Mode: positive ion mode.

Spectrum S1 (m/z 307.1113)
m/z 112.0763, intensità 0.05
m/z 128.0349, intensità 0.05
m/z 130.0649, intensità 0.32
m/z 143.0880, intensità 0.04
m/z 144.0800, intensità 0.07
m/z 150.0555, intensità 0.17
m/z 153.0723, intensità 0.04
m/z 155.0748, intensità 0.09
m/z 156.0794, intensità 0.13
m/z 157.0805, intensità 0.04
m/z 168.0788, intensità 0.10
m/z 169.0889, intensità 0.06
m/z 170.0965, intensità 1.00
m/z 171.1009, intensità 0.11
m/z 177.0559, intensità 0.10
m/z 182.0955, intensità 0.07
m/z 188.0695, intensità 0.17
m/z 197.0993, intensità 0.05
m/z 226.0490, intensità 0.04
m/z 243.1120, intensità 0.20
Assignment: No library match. Ranked ion formulas (unconfirmed): C15H19N2O3S+ 0.29. By mass alone: 170.0965 C12H12N+, 130.0649 C9H8N+. Possible markers: 130.0649 (indole methylene). tR 2.6 min.

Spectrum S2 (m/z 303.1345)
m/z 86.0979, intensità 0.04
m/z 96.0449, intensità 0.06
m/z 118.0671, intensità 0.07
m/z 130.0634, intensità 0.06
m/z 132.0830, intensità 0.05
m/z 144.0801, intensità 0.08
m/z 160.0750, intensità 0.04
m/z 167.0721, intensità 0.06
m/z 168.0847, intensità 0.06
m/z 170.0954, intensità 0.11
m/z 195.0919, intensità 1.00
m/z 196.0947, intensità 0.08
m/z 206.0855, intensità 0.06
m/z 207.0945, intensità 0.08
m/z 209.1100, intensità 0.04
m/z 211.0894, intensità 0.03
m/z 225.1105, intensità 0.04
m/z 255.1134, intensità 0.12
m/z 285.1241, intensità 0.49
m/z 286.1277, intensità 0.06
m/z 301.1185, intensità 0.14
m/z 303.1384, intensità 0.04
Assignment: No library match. Ranked ion formulas (unconfirmed): C16H19N2O4+ 0.92. The first would be C16H18N2O4 as [M+H]+. If C16H19N2O4+: assigned ions: 285.1241 C16H17N2O3+, 255.1134 C15H15N2O2+, 195.0919 C13H11N2+, 144.0801 C10H10N+, 96.0449 C5H6NO+. Precursor loses H2O to 285.1241. tR 2.5 min.

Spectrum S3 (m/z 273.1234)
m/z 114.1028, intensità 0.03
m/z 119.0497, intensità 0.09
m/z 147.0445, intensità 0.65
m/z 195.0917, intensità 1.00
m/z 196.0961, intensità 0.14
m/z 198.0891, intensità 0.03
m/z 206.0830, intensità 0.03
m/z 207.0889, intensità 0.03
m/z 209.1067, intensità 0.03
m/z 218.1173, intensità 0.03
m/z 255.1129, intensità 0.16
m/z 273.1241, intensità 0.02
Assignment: Tentatively 4-(9H-Pyrido[3,4-b]indol-1-yl)-1,2,4-butanetriol, OCC(O)CC(O)c1nccc2c1[nH]c1ccccc12 (C15H16N2O3, [M+H]+). Class: Harmala alkaloids. tR 2.9 min.
Chance of each structure for C15H16N2O3 [M+H]+: 4-(9H-Pyrido[3,4-b]indol-1-yl)-1,2,4-butanetriol, OCC(O)CC(O)c1nccc2c1[nH]c1ccccc12, p=51% | Cc1cnc(C(O)C(O)CO)c2[nH]c3ccccc3c12 (in silico), p=3% | none of these, p=46%
Annotated peaks: 273.1241: C15H17N2O3+ precursor | 255.1129: C15H15N2O2+ (H2O lost) | 195.0917: C13H11N2+ (C2H6O3 lost) | 147.0445: C9H7O2+ | 119.0497: C8H7O+

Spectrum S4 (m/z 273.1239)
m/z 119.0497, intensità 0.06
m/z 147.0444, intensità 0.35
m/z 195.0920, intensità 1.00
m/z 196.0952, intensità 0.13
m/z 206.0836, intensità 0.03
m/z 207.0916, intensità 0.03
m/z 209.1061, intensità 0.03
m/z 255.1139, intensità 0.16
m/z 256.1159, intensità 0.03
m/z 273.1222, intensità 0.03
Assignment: Tentatively 4-(9H-Pyrido[3,4-b]indol-1-yl)-1,2,4-butanetriol, OCC(O)CC(O)c1nccc2c1[nH]c1ccccc12 (C15H16N2O3, [M+H]+). Class: Harmala alkaloids. tR 2.9 min.
Chance of each structure for C15H16N2O3 [M+H]+: 4-(9H-Pyrido[3,4-b]indol-1-yl)-1,2,4-butanetriol, OCC(O)CC(O)c1nccc2c1[nH]c1ccccc12, p=52% | Cc1cnc(C(O)C(O)CO)c2[nH]c3ccccc3c12 (in silico), p=3% | none of these, p=45%
Annotated peaks: 273.1222: C15H17N2O3+ precursor | 255.1139: C15H15N2O2+ (H2O lost) | 195.0920: C13H11N2+ (C2H6O3 lost) | 147.0444: C9H7O2+ | 119.0497: C8H7O+

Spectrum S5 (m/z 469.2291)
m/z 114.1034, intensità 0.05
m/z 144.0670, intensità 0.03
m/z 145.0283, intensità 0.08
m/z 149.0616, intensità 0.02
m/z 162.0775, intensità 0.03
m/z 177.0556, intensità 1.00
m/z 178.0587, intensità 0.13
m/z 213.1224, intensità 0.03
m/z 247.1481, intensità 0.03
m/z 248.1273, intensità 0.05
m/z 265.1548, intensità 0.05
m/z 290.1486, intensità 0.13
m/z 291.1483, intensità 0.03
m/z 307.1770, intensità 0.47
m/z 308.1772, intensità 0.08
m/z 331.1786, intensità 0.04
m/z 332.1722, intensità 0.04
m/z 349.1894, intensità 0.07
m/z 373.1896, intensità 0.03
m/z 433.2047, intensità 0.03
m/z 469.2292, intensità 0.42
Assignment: C21H33N4O8+; most likely C21H32N4O8 as [M+H]+. No structure assigned. tR 2.8 min.
Annotated peaks: 469.2292: C21H33N4O8+ precursor | 308.1772: C19H22N3O+ | 307.1770: C15H23N4O3+ | 265.1548: C14H21N2O3+ | 177.0556: C10H9O3+ | 145.0283: C9H5O2+ | 114.1034: C5H12N3+

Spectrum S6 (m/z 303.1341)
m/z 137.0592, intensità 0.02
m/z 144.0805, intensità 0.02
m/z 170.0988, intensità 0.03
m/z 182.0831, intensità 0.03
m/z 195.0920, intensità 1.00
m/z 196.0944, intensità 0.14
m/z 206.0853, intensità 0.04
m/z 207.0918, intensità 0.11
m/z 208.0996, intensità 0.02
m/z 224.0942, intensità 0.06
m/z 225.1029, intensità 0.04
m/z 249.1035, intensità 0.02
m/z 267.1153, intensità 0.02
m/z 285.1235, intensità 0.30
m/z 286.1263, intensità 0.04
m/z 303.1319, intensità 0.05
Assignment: Tentatively Aspergillspin B, OCC(O)C(O)CC(O)c1nccc2c1[nH]c1ccccc12 (C16H18N2O4, [M+H]+). Class: Harmala alkaloids. tR 2.4 min.
Chance of each structure for C16H18N2O4 [M+H]+: Aspergillspin B, OCC(O)C(O)CC(O)c1nccc2c1[nH]c1ccccc12, p=63% | none of these, p=37%
Annotated peaks: 303.1319: C16H19N2O4+ precursor | 285.1235: C16H17N2O3+ (H2O lost) | 225.1029: C14H13N2O+ (C2H6O3 lost) | 207.0918: C14H11N2+ (C2H8O4 lost) | 195.0920: C13H11N2+

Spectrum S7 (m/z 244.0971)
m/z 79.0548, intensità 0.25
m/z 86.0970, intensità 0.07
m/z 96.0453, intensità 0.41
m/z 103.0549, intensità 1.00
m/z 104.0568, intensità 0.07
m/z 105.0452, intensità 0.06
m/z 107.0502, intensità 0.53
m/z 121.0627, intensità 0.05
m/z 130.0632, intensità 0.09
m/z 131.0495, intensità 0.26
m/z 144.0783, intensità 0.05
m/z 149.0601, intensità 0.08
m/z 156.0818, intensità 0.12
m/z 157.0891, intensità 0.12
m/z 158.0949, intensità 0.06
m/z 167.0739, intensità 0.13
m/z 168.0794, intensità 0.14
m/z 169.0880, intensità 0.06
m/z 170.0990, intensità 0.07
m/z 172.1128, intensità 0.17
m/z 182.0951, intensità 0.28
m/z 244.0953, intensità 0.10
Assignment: C14H14NO3+; most likely C14H13NO3 as [M+H]+. No structure assigned. tR 2.8 min.
Chance of each structure: 3-phenyl-2-pyridin-2-yloxypropanoic acid, O=C(O)C(Cc1ccccc1)Oc1ccccn1 as [M+H]+, p=15% | 2-(2-formylpyrrol-1-yl)-3-phenylpropanoic acid, O=Cc1cccn1C(Cc1ccccc1)C(=O)O as [M+H]+, p=6% | 2-(3-hydroxypyridin-1-ium-1-yl)-3-phenylpropanoate, O=C(O)C(Cc1ccccc1)[n+]1cccc(O)c1 as [M]+, p=4% | 3-(4-oxo-1-pyridinyl)-2-phenylpropanoic acid, O=C(O)C(Cn1ccc(=O)cc1)c1ccccc1 as [M+H]+, p=4% | none of these, p=71%
Annotated peaks: 244.0953: C14H14NO3+ precursor | 172.1128: C12H14N+ (C2O3 lost) | 167.0739: C12H9N+• | 157.0891: C11H11N+• | 156.0818: C11H10N+ (C3H4O3 lost) | 149.0601: C9H9O2+ (C5H5NO lost) | 131.0495: C9H7O+ | 107.0502: C7H7O+ | 103.0549: C8H7+ | 96.0453: C5H6NO+ | 79.0548: C6H7+

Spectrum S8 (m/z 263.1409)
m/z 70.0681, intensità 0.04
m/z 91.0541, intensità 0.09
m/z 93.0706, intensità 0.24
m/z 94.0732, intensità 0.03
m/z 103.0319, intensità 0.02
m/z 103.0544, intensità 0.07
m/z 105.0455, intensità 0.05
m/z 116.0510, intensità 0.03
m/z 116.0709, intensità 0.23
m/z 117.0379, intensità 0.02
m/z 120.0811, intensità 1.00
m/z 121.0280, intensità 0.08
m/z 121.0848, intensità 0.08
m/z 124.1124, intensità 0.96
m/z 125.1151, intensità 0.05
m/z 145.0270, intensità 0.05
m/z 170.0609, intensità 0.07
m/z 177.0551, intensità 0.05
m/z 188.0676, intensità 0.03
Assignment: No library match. No formula scored well. By mass alone: 124.1124 C8H14N+, 120.0811 C8H10N+, 116.0709 C5H10NO2+, 105.0455 C6H5N2+, 103.0544 C8H7+, 93.0706 C7H9+, 91.0541 C7H7+. Possible markers: 120.0811 (phenylalanine immonium). tR 2.4 min.

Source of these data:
Source given for the study: food metagenome
MS platform: maXis
Preparation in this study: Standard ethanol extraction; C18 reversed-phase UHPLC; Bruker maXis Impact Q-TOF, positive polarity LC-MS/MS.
Sample: extract: ethanol; material: grape; method: C18 RP-UHPLC, positive mode, maXis Impact
Data set: GFOP - Food - Plate12 fruit vegetable
